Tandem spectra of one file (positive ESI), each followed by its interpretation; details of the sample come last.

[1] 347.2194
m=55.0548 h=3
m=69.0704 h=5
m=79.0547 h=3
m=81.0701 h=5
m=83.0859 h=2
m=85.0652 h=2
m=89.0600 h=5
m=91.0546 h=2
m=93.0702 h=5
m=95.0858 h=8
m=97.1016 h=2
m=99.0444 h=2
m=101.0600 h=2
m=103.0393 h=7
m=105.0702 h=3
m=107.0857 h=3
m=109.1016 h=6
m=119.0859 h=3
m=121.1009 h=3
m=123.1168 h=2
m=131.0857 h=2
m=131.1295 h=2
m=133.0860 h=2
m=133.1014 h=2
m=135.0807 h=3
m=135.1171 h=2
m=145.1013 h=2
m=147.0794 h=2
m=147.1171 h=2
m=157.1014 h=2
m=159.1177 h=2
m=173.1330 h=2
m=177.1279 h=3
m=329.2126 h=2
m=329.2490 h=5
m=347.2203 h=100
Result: Ion C19H32NaO4+, likely [M+Na]+ of C19H32O4; structure open. Retention time: 256 s.
Peaks: m/z 55.0548 C4H7+; m/z 69.0704 C5H9+; m/z 79.0547 C6H7+; m/z 81.0701 C6H9+; m/z 83.0859 C6H11+; m/z 85.0652 C5H9O+; m/z 91.0546 C7H7+; m/z 93.0702 C7H9+; m/z 95.0858 C7H11+; m/z 97.1016 C7H13+; m/z 99.0444 C5H7O2+; m/z 101.0600 C5H9O2+; m/z 103.0393 C4H7O3+; m/z 105.0702 C8H9+; m/z 107.0857 C8H11+; m/z 109.1016 C8H13+; m/z 119.0859 C9H11+; m/z 121.1009 C9H13+; m/z 123.1168 C9H15+; m/z 131.0857 C10H11+; m/z 135.0807 C9H11O+; m/z 135.1171 C10H15+; m/z 145.1013 C11H13+; m/z 147.1171 C11H15+; m/z 157.1014 C12H13+; m/z 159.1177 C12H15+; m/z 173.1330 C13H17+; m/z 177.1279 C12H17O+; m/z 347.2203 C19H32NaO4+ (precursor)

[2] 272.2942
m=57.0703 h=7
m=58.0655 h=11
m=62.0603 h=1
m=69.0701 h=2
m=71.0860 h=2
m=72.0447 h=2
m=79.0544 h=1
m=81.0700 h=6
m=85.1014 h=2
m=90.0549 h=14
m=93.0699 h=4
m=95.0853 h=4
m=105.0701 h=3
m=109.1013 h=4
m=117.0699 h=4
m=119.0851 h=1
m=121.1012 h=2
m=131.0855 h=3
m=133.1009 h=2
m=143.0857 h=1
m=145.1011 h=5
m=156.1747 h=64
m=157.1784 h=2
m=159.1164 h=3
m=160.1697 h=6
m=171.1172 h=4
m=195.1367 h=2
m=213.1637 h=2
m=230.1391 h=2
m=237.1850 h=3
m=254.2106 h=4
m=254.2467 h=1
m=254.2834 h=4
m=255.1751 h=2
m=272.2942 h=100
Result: Ion C17H38NO+, likely [M+H]+ of C17H37NO; structure open. Retention time: 243 s.
Peaks: m/z 57.0703 C4H9+; m/z 58.0655 C3H8N+; m/z 81.0700 C6H9+; m/z 95.0853 C7H11+; m/z 109.1013 C8H13+; m/z 156.1747 C10H22N+; m/z 160.1697 C9H22NO+; m/z 254.2834 C17H36N+ loss of H2O; m/z 272.2942 C17H38NO+ (precursor)

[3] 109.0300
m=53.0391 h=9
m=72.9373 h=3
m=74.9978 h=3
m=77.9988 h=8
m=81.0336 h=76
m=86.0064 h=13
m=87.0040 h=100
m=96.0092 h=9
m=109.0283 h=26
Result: Ion C6H5O2+, likely [M+H]+ of C6H4O2; structure open. Retention time: 249 s.

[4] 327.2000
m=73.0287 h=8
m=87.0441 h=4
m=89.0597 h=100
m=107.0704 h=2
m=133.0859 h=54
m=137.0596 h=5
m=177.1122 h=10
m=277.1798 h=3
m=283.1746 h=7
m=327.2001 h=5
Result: Likely heptaethylene glycol, OCCOCCOCCOCCOCCOCCOCCO (C14H30O8, [M+H]+). Likely class: Organooxygen compounds. Retention time: 241 s.
Ranked candidates for C14H30O8 [M+H]+: heptaethylene glycol, OCCOCCOCCOCCOCCOCCOCCO (73%); none of these (27%)
Peaks: m/z 73.0287 C3H5O2+; m/z 87.0441 C4H7O2+; m/z 89.0597 C4H9O2+ (*CCOCCO); m/z 137.0596 C8H9O2+; m/z 177.1122 C8H17O4+ (*CCOCCOCCOCCO); m/z 283.1746 C12H27O7+ loss of C2H4O; m/z 327.2001 C14H31O8+ (precursor)

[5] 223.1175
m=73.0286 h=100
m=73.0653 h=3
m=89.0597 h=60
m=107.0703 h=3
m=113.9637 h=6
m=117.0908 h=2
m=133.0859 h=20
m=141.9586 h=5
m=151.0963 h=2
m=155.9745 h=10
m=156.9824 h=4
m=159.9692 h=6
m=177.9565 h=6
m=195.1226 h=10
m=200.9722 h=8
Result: Tentatively 2-[2-[2-(2-hydroxyethoxy)ethoxy]ethoxy]ethyl formate, O=COCCOCCOCCOCCO (C9H18O6, [M+H]+). Likely class: Carboxylic acids and derivatives. Retention time: 263 s.
Ranked candidates for C9H18O6 [M+H]+: 2-[2-[2-(2-hydroxyethoxy)ethoxy]ethoxy]ethyl formate, O=COCCOCCOCCOCCO (51%); none of these (49%)
Peaks: m/z 73.0286 C3H5O2+; m/z 89.0597 C4H9O2+; m/z 195.1226 C8H19O5+ loss of CO

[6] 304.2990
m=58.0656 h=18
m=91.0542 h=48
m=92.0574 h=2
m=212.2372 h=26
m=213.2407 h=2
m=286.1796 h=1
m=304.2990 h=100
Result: [M]+ of C21H38N; a weak lead is Benzododecinium, CCCCCCCCCCCC[N+](C)(C)Cc1ccccc1 or something close to it. Likely class: Benzene and substituted derivatives. Retention time: 256 s.
Ranked candidates for C21H38N [M]+: Benzododecinium, CCCCCCCCCCCC[N+](C)(C)Cc1ccccc1 (70%); none of these (30%)
Peaks: m/z 58.0656 C3H8N+; m/z 91.0542 C7H7+; m/z 212.2372 C14H30N+ loss of C7H8; m/z 304.2990 C21H38N+ (precursor)

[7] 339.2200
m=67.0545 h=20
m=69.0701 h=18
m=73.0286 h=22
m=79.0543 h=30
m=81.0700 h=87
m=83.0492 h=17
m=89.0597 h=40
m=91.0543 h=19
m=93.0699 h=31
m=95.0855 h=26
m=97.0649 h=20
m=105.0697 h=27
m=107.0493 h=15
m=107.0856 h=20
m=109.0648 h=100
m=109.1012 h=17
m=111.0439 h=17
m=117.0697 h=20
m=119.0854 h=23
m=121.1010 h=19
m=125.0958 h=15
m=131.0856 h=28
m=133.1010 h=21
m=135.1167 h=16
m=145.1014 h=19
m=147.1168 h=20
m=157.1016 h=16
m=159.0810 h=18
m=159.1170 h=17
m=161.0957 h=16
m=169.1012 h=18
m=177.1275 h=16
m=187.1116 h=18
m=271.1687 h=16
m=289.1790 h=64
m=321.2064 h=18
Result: Fragments with one fitting formula: 159.1170 C12H15+, 147.1168 C11H15+, 145.1014 C11H13+, 135.1167 C10H15+, 131.0856 C10H11+, 121.1010 C9H13+, 119.0854 C9H11+, 117.0697 C9H9+, 111.0439 C6H7O2+, 109.1012 C8H13+, 109.0648 C7H9O+, 107.0856 C8H11+, 107.0493 C7H7O+, 105.0697 C8H9+, 97.0649 C6H9O+, 95.0855 C7H11+, 93.0699 C7H9+, 91.0543 C7H7+, 89.0597 C4H9O2+, 83.0492 C5H7O+, 81.0700 C6H9+, 79.0543 C6H7+, 73.0286 C3H5O2+, 69.0701 C5H9+, 67.0545 C5H7+. Possible markers: 91.0543 (benzyl or tropylium), 89.0597 (polyethylene glycol unit). Formula: undetermined. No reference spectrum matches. Retention time: 241 s.

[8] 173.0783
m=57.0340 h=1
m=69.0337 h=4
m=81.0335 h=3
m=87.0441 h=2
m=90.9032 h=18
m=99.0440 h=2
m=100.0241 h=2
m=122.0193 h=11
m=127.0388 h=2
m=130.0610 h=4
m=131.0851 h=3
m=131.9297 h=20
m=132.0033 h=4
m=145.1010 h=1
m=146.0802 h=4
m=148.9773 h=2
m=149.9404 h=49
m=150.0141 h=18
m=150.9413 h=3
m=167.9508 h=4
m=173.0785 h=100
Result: Best ion formula, uncertain: C6H14NaO4+. Much of the strong signal is not assigned to this ion. Retention time: 257 s.

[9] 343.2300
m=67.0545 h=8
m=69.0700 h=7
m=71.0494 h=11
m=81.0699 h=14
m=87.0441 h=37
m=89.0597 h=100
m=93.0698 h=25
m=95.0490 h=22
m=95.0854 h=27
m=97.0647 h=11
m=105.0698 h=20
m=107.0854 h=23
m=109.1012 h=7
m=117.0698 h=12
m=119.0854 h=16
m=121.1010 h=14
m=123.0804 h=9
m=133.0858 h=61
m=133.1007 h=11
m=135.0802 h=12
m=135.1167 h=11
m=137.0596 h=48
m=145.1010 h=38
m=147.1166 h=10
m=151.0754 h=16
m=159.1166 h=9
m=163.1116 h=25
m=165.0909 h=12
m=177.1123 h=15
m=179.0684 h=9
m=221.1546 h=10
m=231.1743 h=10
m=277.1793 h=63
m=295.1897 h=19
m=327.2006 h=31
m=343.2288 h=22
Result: Fragments with one fitting formula: 135.1167 C10H15+, 135.0802 C9H11O+, 123.0804 C8H11O+, 121.1010 C9H13+, 119.0854 C9H11+, 117.0698 C9H9+, 109.1012 C8H13+, 107.0854 C8H11+, 105.0698 C8H9+, 97.0647 C6H9O+, 95.0854 C7H11+, 95.0490 C6H7O+, 93.0698 C7H9+, 89.0597 C4H9O2+, 87.0441 C4H7O2+, 81.0699 C6H9+, 71.0494 C4H7O+, 69.0700 C5H9+, 67.0545 C5H7+. Possible markers: 89.0597 (polyethylene glycol unit). Formula: undetermined. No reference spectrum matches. Retention time: 247 s.

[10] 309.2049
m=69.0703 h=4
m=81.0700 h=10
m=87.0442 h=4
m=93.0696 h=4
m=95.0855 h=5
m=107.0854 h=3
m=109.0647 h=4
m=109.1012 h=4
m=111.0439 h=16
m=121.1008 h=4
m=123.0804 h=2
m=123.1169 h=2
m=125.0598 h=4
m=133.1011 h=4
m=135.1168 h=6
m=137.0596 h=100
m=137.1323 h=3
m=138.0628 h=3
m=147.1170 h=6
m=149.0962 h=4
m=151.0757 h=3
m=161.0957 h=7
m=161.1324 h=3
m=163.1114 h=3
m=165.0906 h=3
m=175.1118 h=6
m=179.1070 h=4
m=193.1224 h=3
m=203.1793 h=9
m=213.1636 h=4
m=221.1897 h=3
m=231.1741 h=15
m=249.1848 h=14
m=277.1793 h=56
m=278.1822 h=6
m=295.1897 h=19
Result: Ion C18H29O4+, likely [M+H]+ of C18H28O4; structure open. Retention time: 248 s.
Peaks: m/z 81.0700 C6H9+; m/z 87.0442 C4H7O2+; m/z 95.0855 C7H11+; m/z 111.0439 C6H7O2+; m/z 125.0598 C7H9O2+; m/z 135.1168 C10H15+; m/z 137.0596 C8H9O2+; m/z 147.1170 C11H15+; m/z 149.0962 C10H13O+; m/z 161.0957 C11H13O+; m/z 175.1118 C12H15O+; m/z 203.1793 C15H23+; m/z 213.1636 C16H21+ loss of C2H8O4; m/z 231.1741 C16H23O+ loss of C2H6O3; m/z 249.1848 C16H25O2+ loss of C2H4O2; m/z 277.1793 C17H25O3+ loss of CH4O; m/z 295.1897 C17H27O4+ loss of CH2

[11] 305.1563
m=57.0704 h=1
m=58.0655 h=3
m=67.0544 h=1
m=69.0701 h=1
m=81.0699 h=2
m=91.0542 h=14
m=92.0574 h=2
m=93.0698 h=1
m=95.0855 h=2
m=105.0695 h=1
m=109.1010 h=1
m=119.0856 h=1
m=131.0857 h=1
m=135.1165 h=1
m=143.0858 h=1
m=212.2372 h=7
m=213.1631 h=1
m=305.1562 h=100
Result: Likely Hexaethylene glycol, OCCOCCOCCOCCOCCOCCO (C12H26O7, [M+Na]+). Likely class: Organooxygen compounds. Another ion of the same compound would help confirm this. Retention time: 262 s.
Peaks: m/z 57.0704 C4H9+; m/z 67.0544 C5H7+; m/z 69.0701 C5H9+; m/z 81.0699 C6H9+; m/z 91.0542 C7H7+; m/z 93.0698 C7H9+; m/z 95.0855 C7H11+; m/z 105.0695 C8H9+; m/z 109.1010 C8H13+; m/z 119.0856 C9H11+; m/z 135.1165 C10H15+; m/z 305.1562 C12H26NaO7+ (precursor)

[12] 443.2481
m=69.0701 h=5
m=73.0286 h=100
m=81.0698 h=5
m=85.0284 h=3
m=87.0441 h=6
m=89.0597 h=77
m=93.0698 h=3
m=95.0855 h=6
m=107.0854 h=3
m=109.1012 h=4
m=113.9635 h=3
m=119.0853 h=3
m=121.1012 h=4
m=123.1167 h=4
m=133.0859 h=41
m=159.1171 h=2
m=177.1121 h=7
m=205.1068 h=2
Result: Ion C19H39O11+, likely [M+H]+ of C19H38O11; structure open. Retention time: 244 s.
Ranked candidates for C19H38O11 [M+H]+: O=COCCOCCOCCOCCOCCOCCOCCOCCOCCO (in silico) (17%); O=C(O)CCOCCOCCOCCOCCOCCOCCOCCOCCO (5%); none of these (78%)
Peaks: m/z 69.0701 C5H9+; m/z 73.0286 C3H5O2+; m/z 81.0698 C6H9+; m/z 87.0441 C4H7O2+; m/z 89.0597 C4H9O2+; m/z 95.0855 C7H11+; m/z 121.1012 C9H13+; m/z 177.1121 C8H17O4+

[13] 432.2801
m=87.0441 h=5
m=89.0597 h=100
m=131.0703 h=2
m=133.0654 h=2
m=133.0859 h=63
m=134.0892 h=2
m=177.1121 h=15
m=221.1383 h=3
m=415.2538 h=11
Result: Likely Nonaethylene glycol, OCCOCCOCCOCCOCCOCCOCCOCCOCCO (C18H38O10, [M+NH4]+). Likely class: Organooxygen compounds. Retention time: 256 s.
Ranked candidates for C18H38O10 [M+NH4]+: Nonaethylene glycol, OCCOCCOCCOCCOCCOCCOCCOCCOCCO (88%); none of these (12%)
Peaks: m/z 87.0441 C4H7O2+; m/z 89.0597 C4H9O2+ (*CCOCCO); m/z 177.1121 C8H17O4+ (*CCOCCOCCOCCO); m/z 415.2538 C18H39O10+ loss of NH3

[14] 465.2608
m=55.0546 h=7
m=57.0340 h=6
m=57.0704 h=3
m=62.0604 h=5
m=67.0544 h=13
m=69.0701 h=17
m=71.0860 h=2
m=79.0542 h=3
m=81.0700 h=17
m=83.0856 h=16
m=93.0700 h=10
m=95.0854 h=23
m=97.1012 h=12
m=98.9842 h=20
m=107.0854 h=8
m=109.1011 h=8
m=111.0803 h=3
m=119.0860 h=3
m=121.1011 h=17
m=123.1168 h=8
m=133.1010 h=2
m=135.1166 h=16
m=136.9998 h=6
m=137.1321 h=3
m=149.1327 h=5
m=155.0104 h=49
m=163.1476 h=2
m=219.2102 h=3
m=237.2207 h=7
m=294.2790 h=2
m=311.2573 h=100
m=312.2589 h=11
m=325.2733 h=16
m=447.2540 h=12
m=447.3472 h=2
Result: Tentatively the lipid LPG 16:1 (C22H43O9P, [M+H-H2O]+). Retention time: 251 s.
Peaks: m/z 55.0546 C4H7+; m/z 57.0340 C3H5O+; m/z 67.0544 C5H7+; m/z 69.0701 C5H9+; m/z 81.0700 C6H9+; m/z 83.0856 C6H11+; m/z 93.0700 C7H9+; m/z 95.0854 C7H11+; m/z 97.1012 C7H13+; m/z 98.9842 H4O4P+; m/z 107.0854 C8H11+; m/z 109.1011 C8H13+; m/z 121.1011 C9H13+; m/z 123.1168 C9H15+; m/z 135.1166 C10H15+; m/z 136.9998 C3H6O4P+; m/z 149.1327 C11H17+; m/z 155.0104 C3H8O5P+; m/z 237.2207 C16H29O+; m/z 311.2573 C19H35O3+; m/z 325.2733 C20H37O3+

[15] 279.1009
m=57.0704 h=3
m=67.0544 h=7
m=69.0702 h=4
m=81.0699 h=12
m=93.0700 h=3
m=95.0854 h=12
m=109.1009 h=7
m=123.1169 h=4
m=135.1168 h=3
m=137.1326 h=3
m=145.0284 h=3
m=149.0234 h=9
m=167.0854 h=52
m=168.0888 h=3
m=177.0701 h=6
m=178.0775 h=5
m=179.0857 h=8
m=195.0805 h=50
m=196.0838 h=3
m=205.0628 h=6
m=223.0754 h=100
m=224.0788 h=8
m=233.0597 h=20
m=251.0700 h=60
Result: Ion C18H15O3+, likely [M+H]+ of C18H14O3; structure open. Retention time: 261 s.
Ranked candidates: 2-ethoxy-3-phenylnaphthalene-1,4-dione, CCOC1=C(c2ccccc2)C(=O)c2ccccc2C1=O as [M+H]+ (49%); 2-ethoxy-6-phenylnaphthalene-1,4-dione, CCOC1=CC(=O)c2cc(-c3ccccc3)ccc2C1=O as [M+H]+ (7%); ethyl 2-[3-(2-hydroxyphenyl)prop-2-enoyl]benzoate, CCOC(=O)c1ccccc1C(=O)C=Cc1ccccc1O as [M+H-H2O]+ (4%); CCOC1=C(c2ccccc2)C(=O)C(=O)c2ccccc21 as [M+H]+ (in silico) (3%); none of these (37%)
Peaks: m/z 67.0544 C5H7+; m/z 81.0699 C6H9+; m/z 149.0234 C8H5O3+; m/z 167.0854 C13H11+; m/z 177.0701 C14H9+; m/z 179.0857 C14H11+; m/z 195.0805 C14H11O+ loss of C4H4O2; m/z 223.0754 C15H11O2+ loss of C3H4O; m/z 233.0597 C16H9O2+ loss of C2H6O; m/z 251.0700 C16H11O3+ loss of C2H4

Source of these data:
Source given for the study: environmental samples
MS platform: Q Exactive
Preparation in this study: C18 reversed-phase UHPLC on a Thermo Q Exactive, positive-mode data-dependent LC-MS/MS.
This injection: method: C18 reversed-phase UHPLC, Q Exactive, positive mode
Dataset: EMP 500 Metabolomics
Keywords: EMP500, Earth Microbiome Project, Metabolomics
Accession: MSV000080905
